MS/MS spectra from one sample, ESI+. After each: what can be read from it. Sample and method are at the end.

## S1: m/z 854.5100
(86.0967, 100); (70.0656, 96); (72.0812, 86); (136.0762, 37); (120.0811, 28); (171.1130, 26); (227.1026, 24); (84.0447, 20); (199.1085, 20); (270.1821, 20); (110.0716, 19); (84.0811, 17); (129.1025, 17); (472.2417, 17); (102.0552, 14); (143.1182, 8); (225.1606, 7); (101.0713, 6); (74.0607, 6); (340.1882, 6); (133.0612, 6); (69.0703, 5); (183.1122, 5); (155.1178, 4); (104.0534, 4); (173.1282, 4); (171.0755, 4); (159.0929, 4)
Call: Small ions: 171.1130 C8H15N2O2+, 143.1182 C7H15N2O+, 136.0762 C8H10NO+, 129.1025 C6H13N2O+, 120.0811 C8H10N+, 110.0716 C5H8N3+, 102.0552 C4H8NO2+, 101.0713 C4H9N2O+, 86.0967 C5H12N+, 84.0811 C5H10N+, 84.0447 C4H6NO+, 74.0607 C3H8NO+, 72.0812 C4H10N+, 70.0656 C4H8N+, 69.0703 C5H9+. Possible markers: 136.0762 (tyrosine immonium), 120.0811 (phenylalanine immonium), 110.0716 (histidine immonium). It comes off at 210 s.

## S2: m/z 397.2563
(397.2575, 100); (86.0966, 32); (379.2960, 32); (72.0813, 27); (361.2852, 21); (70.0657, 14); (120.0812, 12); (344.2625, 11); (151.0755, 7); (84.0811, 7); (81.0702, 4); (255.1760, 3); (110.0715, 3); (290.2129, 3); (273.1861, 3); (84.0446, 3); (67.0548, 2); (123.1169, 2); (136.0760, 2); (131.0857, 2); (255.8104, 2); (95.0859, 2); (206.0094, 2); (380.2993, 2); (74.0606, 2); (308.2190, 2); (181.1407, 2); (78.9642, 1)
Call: Small ions: 136.0760 C8H10NO+, 131.0857 C10H11+, 123.1169 C9H15+, 120.0812 C8H10N+, 110.0715 C5H8N3+, 95.0859 C7H11+, 86.0966 C5H12N+, 84.0811 C5H10N+, 84.0446 C4H6NO+, 81.0702 C6H9+, 74.0606 C3H8NO+, 72.0813 C4H10N+, 70.0657 C4H8N+, 67.0548 C5H7+. Possible markers: 120.0812 (phenylalanine immonium), 86.0966 (leucine or isoleucine immonium), 84.0811 (lysine or pipecolate immonium). It comes off at 210 s.

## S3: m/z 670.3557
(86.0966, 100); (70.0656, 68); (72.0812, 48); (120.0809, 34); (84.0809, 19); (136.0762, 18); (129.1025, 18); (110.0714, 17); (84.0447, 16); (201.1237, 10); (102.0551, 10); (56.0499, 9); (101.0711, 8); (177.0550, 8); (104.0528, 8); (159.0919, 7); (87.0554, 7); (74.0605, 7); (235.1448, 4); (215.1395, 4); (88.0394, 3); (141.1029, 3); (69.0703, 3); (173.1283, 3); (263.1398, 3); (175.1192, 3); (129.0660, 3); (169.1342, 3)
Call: Small ions: 159.0919 C10H11N2+, 136.0762 C8H10NO+, 129.1025 C6H13N2O+, 120.0809 C8H10N+, 110.0714 C5H8N3+, 102.0551 C4H8NO2+, 101.0711 C4H9N2O+, 87.0554 C3H7N2O+, 86.0966 C5H12N+, 84.0809 C5H10N+, 84.0447 C4H6NO+, 74.0605 C3H8NO+, 72.0812 C4H10N+, 70.0656 C4H8N+, 56.0499 C3H6N+. Possible markers: 136.0762 (tyrosine immonium), 120.0809 (phenylalanine immonium), 110.0714 (histidine immonium). It comes off at 211 s.

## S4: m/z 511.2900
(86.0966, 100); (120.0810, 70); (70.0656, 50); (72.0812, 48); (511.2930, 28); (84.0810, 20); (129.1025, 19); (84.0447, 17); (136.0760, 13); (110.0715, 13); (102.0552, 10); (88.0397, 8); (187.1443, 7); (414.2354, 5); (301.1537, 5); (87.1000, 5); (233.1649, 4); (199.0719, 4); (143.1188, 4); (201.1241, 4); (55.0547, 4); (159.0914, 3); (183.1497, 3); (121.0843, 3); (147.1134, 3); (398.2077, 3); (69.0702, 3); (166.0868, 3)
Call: Tentative composition C26H40N4NaO5+. (p = 0.54). It comes off at 212 s.
Annotated peaks: 511.2930 precursor; 414.2354 C21H33N3NaO4+; 301.1537 C15H22N2NaO3+; 233.1649 C14H21N2O+; 199.0719 C8H11N2O4+; 187.1443 C9H19N2O2+; 136.0760 C8H10NO+; 129.1025 C6H13N2O+; 120.0810 C8H10N+; 110.0715 C5H8N3+; 102.0552 C4H8NO2+; 88.0397 C3H6NO2+; 86.0966 C5H12N+; 84.0810 C5H10N+; 84.0447 C4H6NO+; 72.0812 C4H10N+; 70.0656 C4H8N+

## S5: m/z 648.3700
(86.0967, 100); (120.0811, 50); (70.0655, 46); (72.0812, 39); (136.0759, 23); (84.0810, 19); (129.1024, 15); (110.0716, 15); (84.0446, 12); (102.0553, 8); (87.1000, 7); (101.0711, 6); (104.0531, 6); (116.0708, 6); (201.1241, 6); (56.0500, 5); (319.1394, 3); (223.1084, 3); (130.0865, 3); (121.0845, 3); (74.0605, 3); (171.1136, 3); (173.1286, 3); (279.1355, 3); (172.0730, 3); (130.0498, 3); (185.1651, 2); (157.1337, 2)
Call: Formula candidates: C30H54N3O12+, score 0.09. Small ions: 136.0759 C8H10NO+, 129.1024 C6H13N2O+, 120.0811 C8H10N+, 116.0708 C5H10NO2+, 110.0716 C5H8N3+, 102.0553 C4H8NO2+, 101.0711 C4H9N2O+, 86.0967 C5H12N+, 84.0810 C5H10N+, 84.0446 C4H6NO+, 72.0812 C4H10N+, 70.0655 C4H8N+, 56.0500 C3H6N+. Possible markers: 136.0759 (tyrosine immonium), 120.0811 (phenylalanine immonium), 86.0967 (leucine or isoleucine immonium). It comes off at 212 s.

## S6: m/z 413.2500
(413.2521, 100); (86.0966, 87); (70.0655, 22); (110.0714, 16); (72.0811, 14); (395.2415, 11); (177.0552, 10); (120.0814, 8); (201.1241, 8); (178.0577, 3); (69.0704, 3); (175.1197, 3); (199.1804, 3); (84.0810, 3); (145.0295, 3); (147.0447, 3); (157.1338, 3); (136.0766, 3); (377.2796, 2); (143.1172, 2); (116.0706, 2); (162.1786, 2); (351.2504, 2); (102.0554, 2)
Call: Formula candidates: C18H33N6O5+, score 0.19. Small ions: 120.0814 C8H10N+, 110.0714 C5H8N3+, 86.0966 C5H12N+, 72.0811 C4H10N+, 70.0655 C4H8N+. Possible markers: 110.0714 (histidine immonium), 86.0966 (leucine or isoleucine immonium), 70.0655 (proline immonium). It comes off at 212 s.

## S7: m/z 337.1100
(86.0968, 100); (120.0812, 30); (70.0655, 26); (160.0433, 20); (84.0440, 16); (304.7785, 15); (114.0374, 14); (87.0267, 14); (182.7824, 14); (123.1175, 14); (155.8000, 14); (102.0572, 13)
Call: Small ions: 123.1175 C9H15+, 120.0812 C8H10N+, 86.0968 C5H12N+, 84.0440 C4H6NO+, 70.0655 C4H8N+. Possible markers: 120.0812 (phenylalanine immonium), 86.0968 (leucine or isoleucine immonium), 84.0440 (glutamate or glutamine fragment). It comes off at 214 s.

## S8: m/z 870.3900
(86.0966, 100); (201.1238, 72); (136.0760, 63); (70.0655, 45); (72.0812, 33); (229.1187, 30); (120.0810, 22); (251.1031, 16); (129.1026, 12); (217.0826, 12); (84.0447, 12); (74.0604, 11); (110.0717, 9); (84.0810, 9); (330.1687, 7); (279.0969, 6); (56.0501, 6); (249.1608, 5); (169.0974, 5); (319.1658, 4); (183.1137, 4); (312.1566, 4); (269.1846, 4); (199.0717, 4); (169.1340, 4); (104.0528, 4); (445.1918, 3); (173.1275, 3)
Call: Tentative composition C38H60N7O14S+. (p = 0.65). It comes off at 214 s.
Annotated peaks: 251.1031 C12H15N2O4+; 249.1608 C14H21N2O2+; 229.1187 C10H17N2O4+; 201.1238 C9H17N2O3+; 183.1137 C9H15N2O2+; 169.0974 C8H13N2O2+; 136.0760 C8H10NO+; 129.1026 C6H13N2O+; 120.0810 C8H10N+; 110.0717 C5H8N3+; 86.0966 C5H12N+; 84.0810 C5H10N+; 84.0447 C4H6NO+; 74.0604 C3H8NO+; 72.0812 C4H10N+; 70.0655 C4H8N+; 56.0501 C3H6N+

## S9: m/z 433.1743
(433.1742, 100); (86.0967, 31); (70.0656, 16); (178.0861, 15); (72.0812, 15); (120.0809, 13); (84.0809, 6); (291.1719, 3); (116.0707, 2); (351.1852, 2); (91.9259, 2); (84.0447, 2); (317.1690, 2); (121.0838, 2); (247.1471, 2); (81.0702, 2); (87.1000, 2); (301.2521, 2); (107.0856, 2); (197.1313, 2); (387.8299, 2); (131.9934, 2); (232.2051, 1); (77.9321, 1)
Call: Tentative composition C23H26N2NaO5+. This scan alone may not settle the call. (p = 0.69). It comes off at 214 s.
Annotated peaks: 433.1742 precursor; 178.0861 C10H12NO2+; 131.9934 C3H2NO5+; 120.0809 C8H10N+; 116.0707 C5H10NO2+; 107.0856 C8H11+; 86.0967 C5H12N+; 84.0809 C5H10N+; 84.0447 C4H6NO+; 81.0702 C6H9+; 72.0812 C4H10N+; 70.0656 C4H8N+

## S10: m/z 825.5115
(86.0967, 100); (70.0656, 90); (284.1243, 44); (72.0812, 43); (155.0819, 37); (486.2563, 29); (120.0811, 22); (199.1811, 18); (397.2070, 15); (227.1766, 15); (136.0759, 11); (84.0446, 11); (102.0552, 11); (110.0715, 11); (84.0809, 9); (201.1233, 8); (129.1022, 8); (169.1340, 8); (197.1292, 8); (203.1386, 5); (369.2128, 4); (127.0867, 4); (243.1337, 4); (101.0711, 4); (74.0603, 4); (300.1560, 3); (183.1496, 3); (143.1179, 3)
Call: Tentative composition C39H69N8O11+. This scan alone may not settle the call. (p = 0.71). It comes off at 215 s.
Annotated peaks: 486.2563 C21H36N5O8+; 397.2070 C17H33O10+; 284.1243 C12H18N3O5+; 243.1337 C11H19N2O4+; 227.1766 C12H23N2O2+; 203.1386 C9H19N2O3+; 201.1233 C9H17N2O3+; 199.1811 C11H23N2O+; 197.1292 C10H17N2O2+; 169.1340 C9H17N2O+; 155.0819 C7H11N2O2+; 136.0759 C8H10NO+; 129.1022 C6H13N2O+; 127.0867 C6H11N2O+; 120.0811 C8H10N+; 110.0715 C5H8N3+; 102.0552 C4H8NO2+; 86.0967 C5H12N+; 84.0809 C5H10N+; 84.0446 C4H6NO+; 72.0812 C4H10N+; 70.0656 C4H8N+

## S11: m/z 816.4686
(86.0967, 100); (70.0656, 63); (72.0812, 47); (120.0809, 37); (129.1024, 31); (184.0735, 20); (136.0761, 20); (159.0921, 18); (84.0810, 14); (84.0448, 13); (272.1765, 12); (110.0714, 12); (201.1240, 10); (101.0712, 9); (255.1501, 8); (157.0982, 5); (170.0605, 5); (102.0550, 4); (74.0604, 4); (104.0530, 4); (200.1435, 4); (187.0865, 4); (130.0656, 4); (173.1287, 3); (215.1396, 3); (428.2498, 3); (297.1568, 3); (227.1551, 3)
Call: Small ions: 159.0921 C10H11N2+, 136.0761 C8H10NO+, 129.1024 C6H13N2O+, 120.0809 C8H10N+, 110.0714 C5H8N3+, 101.0712 C4H9N2O+, 86.0967 C5H12N+, 84.0810 C5H10N+, 84.0448 C4H6NO+, 72.0812 C4H10N+, 70.0656 C4H8N+. Possible markers: 159.0921 (tryptophan immonium), 136.0761 (tyrosine immonium), 120.0809 (phenylalanine immonium). It comes off at 215 s.

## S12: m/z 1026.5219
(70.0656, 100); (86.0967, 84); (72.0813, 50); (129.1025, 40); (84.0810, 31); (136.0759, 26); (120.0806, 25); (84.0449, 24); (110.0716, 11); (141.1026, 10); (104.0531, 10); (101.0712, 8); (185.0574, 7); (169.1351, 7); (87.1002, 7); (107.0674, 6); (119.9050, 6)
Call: Small ions: 141.1026 C7H13N2O+, 136.0759 C8H10NO+, 129.1025 C6H13N2O+, 120.0806 C8H10N+, 110.0716 C5H8N3+, 101.0712 C4H9N2O+, 86.0967 C5H12N+, 84.0810 C5H10N+, 84.0449 C4H6NO+, 72.0813 C4H10N+, 70.0656 C4H8N+. Possible markers: 136.0759 (tyrosine immonium), 120.0806 (phenylalanine immonium), 86.0967 (leucine or isoleucine immonium). It comes off at 219 s.

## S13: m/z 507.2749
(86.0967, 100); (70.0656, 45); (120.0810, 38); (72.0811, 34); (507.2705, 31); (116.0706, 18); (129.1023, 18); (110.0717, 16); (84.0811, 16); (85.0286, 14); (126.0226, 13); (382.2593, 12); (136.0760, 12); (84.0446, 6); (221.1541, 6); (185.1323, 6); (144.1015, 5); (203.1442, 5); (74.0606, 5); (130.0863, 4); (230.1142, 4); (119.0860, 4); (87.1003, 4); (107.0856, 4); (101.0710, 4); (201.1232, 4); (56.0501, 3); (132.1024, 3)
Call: Small ions: 136.0760 C8H10NO+, 129.1023 C6H13N2O+, 120.0810 C8H10N+, 116.0706 C5H10NO2+, 110.0717 C5H8N3+, 86.0967 C5H12N+, 85.0286 C4H5O2+, 84.0811 C5H10N+, 84.0446 C4H6NO+, 72.0811 C4H10N+, 70.0656 C4H8N+. Possible markers: 120.0810 (phenylalanine immonium), 110.0717 (histidine immonium), 86.0967 (leucine or isoleucine immonium). It comes off at 220 s.

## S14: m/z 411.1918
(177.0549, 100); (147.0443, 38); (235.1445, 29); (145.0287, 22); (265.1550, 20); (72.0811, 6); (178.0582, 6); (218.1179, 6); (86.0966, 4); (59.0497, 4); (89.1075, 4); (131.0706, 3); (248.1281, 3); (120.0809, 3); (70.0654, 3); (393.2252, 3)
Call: [M+H]+ of C23H26N2O5, probably COc1cc(C=CC(=O)NCCCCNC(=O)C=Cc2ccc(O)cc2)ccc1O. (p = 0.72). It comes off at 220 s.
Annotated peaks: 265.1550 C14H21N2O3+; 235.1445 C13H19N2O2+ (*NCCCCNC(=O)C=Cc1ccc(O)cc1); 218.1179 C13H16NO2+ (*CCCCNC(=O)C=Cc1ccc(O)cc1); 177.0549 C10H9O3+ feruloyl acylium; 147.0443 C9H7O2+ coumaroyl acylium; 145.0287 C9H5O2+; 86.0966 C5H12N+; 72.0811 C4H10N+
Chance of each structure for C23H26N2O5 [M+H]+: COc1cc(C=CC(=O)NCCCCNC(=O)C=Cc2ccc(O)cc2)ccc1O 72%; Coumaroyl feruloylputrescine, COc1cc(C=CC(=O)N(CCCCN)C(=O)C=Cc2ccc(O)cc2)ccc1O 4%; none of these 24%

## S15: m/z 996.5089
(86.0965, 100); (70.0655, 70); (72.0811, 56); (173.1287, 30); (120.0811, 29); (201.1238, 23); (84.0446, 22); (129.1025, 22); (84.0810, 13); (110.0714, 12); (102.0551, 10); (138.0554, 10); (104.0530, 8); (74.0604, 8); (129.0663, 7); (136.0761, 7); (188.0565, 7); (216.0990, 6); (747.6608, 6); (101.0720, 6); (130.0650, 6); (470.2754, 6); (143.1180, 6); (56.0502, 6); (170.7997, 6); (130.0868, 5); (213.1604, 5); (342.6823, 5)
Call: Small ions: 173.1287 C8H17N2O2+, 143.1180 C7H15N2O+, 138.0554 C7H8NO2+, 136.0761 C8H10NO+, 130.0868 C6H12NO2+, 130.0650 C9H8N+, 129.1025 C6H13N2O+, 129.0663 C5H9N2O2+, 120.0811 C8H10N+, 110.0714 C5H8N3+, 102.0551 C4H8NO2+, 86.0965 C5H12N+, 84.0810 C5H10N+, 84.0446 C4H6NO+, 74.0604 C3H8NO+, 72.0811 C4H10N+, 70.0655 C4H8N+, 56.0502 C3H6N+. Possible markers: 120.0811 (phenylalanine immonium), 86.0965 (leucine or isoleucine immonium), 84.0446 (glutamate or glutamine fragment). It comes off at 221 s.

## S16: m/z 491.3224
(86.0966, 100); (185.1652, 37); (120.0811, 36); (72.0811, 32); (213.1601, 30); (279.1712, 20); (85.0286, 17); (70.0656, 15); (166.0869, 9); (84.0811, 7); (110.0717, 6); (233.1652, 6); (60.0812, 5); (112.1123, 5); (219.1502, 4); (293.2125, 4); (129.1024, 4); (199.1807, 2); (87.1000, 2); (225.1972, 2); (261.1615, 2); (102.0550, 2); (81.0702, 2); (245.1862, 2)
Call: Tentatively CC(C)CC(N)C(=O)NC(CC(C)C)C(=O)NC(C(=O)NC(Cc1ccccc1)C(=O)O)C(C)C or a related isomer (C26H42N4O5, [M+H]+). Likely class: Polypeptides. (p = 0.53). It comes off at 221 s.
Annotated peaks: 293.2125 C18H29O3+; 279.1712 C15H23N2O3+; 233.1652 C14H21N2O+; 219.1502 C13H19N2O+; 213.1601 C11H21N2O2+; 185.1652 C10H21N2O+; 166.0869 C9H12NO2+; 129.1024 C6H13N2O+; 120.0811 C8H10N+; 112.1123 C7H14N+; 110.0717 C5H8N3+; 86.0966 C5H12N+; 85.0286 C4H5O2+; 84.0811 C5H10N+; 72.0811 C4H10N+; 70.0656 C4H8N+; 60.0812 C3H10N+

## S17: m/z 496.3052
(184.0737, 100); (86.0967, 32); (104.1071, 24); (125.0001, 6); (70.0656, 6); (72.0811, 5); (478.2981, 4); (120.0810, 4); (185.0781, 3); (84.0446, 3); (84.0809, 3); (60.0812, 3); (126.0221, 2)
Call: C23H47NO8P+; most likely C23H46NO8P as [M+H]+. No structure assigned. Likely class: Glycerophospholipids. (p = 0.93). It comes off at 225 s.
Annotated peaks: 184.0737 C5H15NO4P+; 125.0001 C2H6O4P+; 120.0810 C8H10N+; 104.1071 C5H14NO+; 86.0967 C5H12N+; 72.0811 C4H10N+; 70.0656 C4H8N+

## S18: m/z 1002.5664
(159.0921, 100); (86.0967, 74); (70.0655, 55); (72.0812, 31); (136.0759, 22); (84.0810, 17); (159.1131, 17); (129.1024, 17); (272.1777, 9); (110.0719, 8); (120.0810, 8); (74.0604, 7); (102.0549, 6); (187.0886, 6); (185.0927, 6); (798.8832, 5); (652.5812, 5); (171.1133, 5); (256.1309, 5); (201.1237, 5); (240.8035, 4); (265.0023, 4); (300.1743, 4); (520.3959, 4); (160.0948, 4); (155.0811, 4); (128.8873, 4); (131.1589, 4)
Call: C47H76N11O13+; most likely C47H75N11O13 as [M+H]+. No structure assigned. This scan alone may not settle the call. (p = 0.71). It comes off at 226 s.
Annotated peaks: 256.1309 C12H14N7+; 201.1237 C9H17N2O3+; 185.0927 C8H13N2O3+; 171.1133 C8H15N2O2+; 159.1131 C7H15N2O2+; 159.0921 C10H11N2+; 155.0811 C7H11N2O2+; 136.0759 C8H10NO+; 129.1024 C6H13N2O+; 120.0810 C8H10N+; 110.0719 C5H8N3+; 102.0549 C4H8NO2+; 86.0967 C5H12N+; 84.0810 C5H10N+; 74.0604 C3H8NO+; 72.0812 C4H10N+; 70.0655 C4H8N+

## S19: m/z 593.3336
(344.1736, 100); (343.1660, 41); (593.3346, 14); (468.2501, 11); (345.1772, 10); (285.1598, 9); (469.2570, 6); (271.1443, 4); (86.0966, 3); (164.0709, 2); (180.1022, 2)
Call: C33H45N4O6+; most likely C33H44N4O6 as [M+H]+. No structure assigned. Likely class: Tetrapyrroles and derivatives. (p = 0.74). It comes off at 226 s.
Annotated peaks: 593.3346 precursor; 468.2501 C26H34N3O5+; 344.1736 C19H24N2O4+•; 343.1660 C19H23N2O4+; 285.1598 C17H21N2O2+
Chance of each structure for C33H44N4O6 [M+H]+: CCC1=C(C)C(Cc2[nH]c(C=C3N=C(CC4NC(=O)C(C)C4CC)C(C)=C3CCC(=O)O)c(CCC(=O)O)c2C)NC1=O (in silico) 16%; none of these 84%

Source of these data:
Source: Mus musculus
Mass spectrometer: Q Exactive
Sample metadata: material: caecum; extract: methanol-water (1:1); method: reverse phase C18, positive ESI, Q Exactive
Data set: ABX 3D Mouse Plates 1-16
Repository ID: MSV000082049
